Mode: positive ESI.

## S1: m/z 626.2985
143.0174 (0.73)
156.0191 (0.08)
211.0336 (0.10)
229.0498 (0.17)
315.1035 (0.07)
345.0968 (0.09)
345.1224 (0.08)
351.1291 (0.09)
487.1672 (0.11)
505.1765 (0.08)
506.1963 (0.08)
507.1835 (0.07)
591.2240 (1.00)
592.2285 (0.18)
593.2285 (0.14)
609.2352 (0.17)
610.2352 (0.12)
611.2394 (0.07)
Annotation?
Composition C27H48NO15+; not identified further. This scan alone may not settle the call. Much of the strong signal is not assigned to this ion. Elutes at 1.7 min.

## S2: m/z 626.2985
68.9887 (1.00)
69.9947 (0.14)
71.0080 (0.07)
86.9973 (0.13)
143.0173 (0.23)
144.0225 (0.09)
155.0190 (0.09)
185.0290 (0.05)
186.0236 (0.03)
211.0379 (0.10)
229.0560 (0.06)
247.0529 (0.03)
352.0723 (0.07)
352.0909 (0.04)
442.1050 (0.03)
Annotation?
Composition C27H48NO15+; not identified further. This scan alone may not settle the call. Much of the strong signal is not assigned to this ion. Elutes at 1.7 min.

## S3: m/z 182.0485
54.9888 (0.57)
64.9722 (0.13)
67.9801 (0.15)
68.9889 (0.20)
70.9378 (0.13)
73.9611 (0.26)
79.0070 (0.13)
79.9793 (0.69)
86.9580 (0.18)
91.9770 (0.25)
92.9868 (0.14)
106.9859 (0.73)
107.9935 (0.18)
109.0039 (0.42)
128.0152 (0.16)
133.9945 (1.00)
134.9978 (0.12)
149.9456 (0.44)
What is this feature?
Composition C6H8N5S+; not identified further. This scan alone may not settle the call. Much of the strong signal is not assigned to this ion. Elutes at 1.7 min.

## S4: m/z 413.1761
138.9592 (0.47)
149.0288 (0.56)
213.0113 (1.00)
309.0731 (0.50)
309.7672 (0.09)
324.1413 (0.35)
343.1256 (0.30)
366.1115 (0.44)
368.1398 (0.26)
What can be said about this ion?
Composition C18H30NaO9+; not identified further. This scan alone may not settle the call. Elutes at 1.8 min.

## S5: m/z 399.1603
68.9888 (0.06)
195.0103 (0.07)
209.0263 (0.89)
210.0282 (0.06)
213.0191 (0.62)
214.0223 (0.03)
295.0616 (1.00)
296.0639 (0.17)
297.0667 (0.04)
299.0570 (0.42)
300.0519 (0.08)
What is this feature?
Composition C17H28NaO9+; not identified further. This scan alone may not settle the call. Elutes at 1.8 min.

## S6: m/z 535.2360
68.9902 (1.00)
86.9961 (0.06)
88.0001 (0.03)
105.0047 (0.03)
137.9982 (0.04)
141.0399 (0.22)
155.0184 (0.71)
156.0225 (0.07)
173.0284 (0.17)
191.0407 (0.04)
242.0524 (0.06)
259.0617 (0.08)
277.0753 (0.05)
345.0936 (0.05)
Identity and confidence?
Composition C24H39O13+; not identified further. Likely class: Carboxylic acids and derivatives. This scan alone may not settle the call. Confidence 0.97. Elutes at 1.8 min.
Fragment ions: 277.0753: C7H17O11+; 259.0617: C14H11O5+; 173.0284: C3H9O8+; 155.0184: C3H7O7+; 141.0399: C3H9O6+

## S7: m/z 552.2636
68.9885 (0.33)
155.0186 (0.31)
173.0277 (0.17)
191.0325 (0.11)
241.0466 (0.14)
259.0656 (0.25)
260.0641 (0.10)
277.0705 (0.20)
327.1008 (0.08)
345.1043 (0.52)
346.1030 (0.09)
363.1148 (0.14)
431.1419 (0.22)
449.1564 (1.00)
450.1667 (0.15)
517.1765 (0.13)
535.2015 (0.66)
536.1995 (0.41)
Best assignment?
Composition C24H42NO13+; not identified further. This scan alone may not settle the call. Elutes at 1.9 min.

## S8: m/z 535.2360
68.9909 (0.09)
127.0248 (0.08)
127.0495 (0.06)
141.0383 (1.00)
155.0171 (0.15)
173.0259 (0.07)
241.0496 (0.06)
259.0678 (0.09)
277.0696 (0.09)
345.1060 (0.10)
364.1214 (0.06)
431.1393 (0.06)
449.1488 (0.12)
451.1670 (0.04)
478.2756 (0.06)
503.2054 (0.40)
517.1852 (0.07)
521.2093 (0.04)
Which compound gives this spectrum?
[M+H]+ of C24H38O13; best candidate, uncertain: CC(O)CC(=O)OC(C)CC(=O)OC(C)CC(=O)OC(C)CC(=O)OC(C)CC(=O)OC(C)CC(=O)O. This scan alone may not settle the call. Confidence 0.69. Elutes at 1.9 min.
Chance of each structure for C24H38O13 [M+H]+: CC(O)CC(=O)OC(C)CC(=O)OC(C)CC(=O)OC(C)CC(=O)OC(C)CC(=O)OC(C)CC(=O)O: 0.69; none of these: 0.31
Fragment ions: 277.0696: C14H13O6+; 259.0678: C7H15O10+; 241.0496: C14H9O4+; 155.0171: C3H7O7+; 141.0383: C3H9O6+; 127.0248: C2H7O6+

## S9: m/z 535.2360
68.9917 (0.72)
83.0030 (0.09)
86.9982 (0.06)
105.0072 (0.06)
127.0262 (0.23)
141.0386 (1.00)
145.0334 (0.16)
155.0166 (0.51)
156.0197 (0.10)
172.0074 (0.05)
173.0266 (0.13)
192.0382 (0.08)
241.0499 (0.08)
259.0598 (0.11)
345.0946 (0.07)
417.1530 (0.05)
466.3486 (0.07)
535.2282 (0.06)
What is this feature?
[M+H]+ of C24H38O13; best candidate, uncertain: CC(O)CC(=O)OC(C)CC(=O)OC(C)CC(=O)OC(C)CC(=O)OC(C)CC(=O)OC(C)CC(=O)O. This scan alone may not settle the call. Confidence 0.69. Elutes at 1.9 min.
Chance of each structure for C24H38O13 [M+H]+: CC(O)CC(=O)OC(C)CC(=O)OC(C)CC(=O)OC(C)CC(=O)OC(C)CC(=O)OC(C)CC(=O)O: 0.69; none of these: 0.31
Fragment ions: 417.1530: C22H25O8+; 259.0598: C14H11O5+; 241.0499: C14H9O4+; 155.0166: C3H7O7+; 141.0386: C3H9O6+

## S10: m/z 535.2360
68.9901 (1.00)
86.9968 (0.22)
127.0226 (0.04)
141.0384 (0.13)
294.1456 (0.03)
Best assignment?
Tentative composition C24H39O13+. This scan alone may not settle the call. Much of the strong signal is not assigned to this ion. Elutes at 1.9 min.

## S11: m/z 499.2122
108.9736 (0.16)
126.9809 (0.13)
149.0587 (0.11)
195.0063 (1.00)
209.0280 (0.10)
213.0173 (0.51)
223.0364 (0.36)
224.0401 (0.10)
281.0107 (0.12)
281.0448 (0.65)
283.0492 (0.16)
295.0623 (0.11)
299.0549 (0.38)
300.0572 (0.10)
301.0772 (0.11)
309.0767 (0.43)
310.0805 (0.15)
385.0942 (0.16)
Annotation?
Likely formula C22H36O11 ([M+Na]+, ion C22H36NaO11+). Likely class: Carboxylic acids and derivatives. This scan alone may not settle the call. Confidence 0.91. Elutes at 1.9 min.
Chance of each structure for C22H36O11 [M+Na]+: CCOC(=O)CC(C)OC(=O)CC(C)OC(=O)CC(C)OC(=O)CC(C)OC(=O)CC(C)O (in silico): 0.18; none of these: 0.82
Fragment ions: 309.0767: C9H18NaO10+; 301.0772: C9H17O11+; 299.0549: C7H16NaO11+; 281.0448: C7H14NaO10+; 149.0587: C9H9O2+

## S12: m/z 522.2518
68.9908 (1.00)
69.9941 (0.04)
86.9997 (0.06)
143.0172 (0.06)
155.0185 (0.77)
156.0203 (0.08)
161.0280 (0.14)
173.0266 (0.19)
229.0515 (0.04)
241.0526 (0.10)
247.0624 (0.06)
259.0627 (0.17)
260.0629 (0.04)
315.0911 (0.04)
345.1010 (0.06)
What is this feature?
Composition C23H40NO12+; not identified further. This scan alone may not settle the call. Elutes at 1.9 min.

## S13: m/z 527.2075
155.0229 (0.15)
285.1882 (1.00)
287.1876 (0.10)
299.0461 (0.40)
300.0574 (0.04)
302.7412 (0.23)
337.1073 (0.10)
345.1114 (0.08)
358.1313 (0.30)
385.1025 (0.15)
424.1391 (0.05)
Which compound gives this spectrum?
Composition C23H36NaO12+; not identified further. Another ion of the same compound would help confirm this. Elutes at 1.9 min.

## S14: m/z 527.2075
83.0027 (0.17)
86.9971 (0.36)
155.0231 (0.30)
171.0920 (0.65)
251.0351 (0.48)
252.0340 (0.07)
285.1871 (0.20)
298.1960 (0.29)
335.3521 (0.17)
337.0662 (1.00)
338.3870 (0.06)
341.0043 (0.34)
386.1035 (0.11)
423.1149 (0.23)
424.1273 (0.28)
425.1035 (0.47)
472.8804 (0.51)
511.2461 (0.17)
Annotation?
Composition C23H36NaO12+; not identified further. Another ion of the same compound would help confirm this. Elutes at 1.9 min.

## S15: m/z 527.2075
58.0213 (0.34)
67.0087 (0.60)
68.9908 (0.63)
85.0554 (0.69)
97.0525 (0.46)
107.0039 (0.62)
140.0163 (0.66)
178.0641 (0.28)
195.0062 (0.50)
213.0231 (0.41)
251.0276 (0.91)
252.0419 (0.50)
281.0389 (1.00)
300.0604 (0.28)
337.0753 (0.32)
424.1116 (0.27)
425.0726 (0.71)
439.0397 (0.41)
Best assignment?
Composition C23H36NaO12+; not identified further. Another ion of the same compound would help confirm this. Much of the strong signal is not assigned to this ion. Elutes at 1.9 min.

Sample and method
Organism: Antarctic bacteria
MS platform: Agilent QTOF
Data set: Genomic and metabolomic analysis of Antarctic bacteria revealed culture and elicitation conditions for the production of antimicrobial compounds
Tags: Metabolome, Antarctic, Bacteria
Accession: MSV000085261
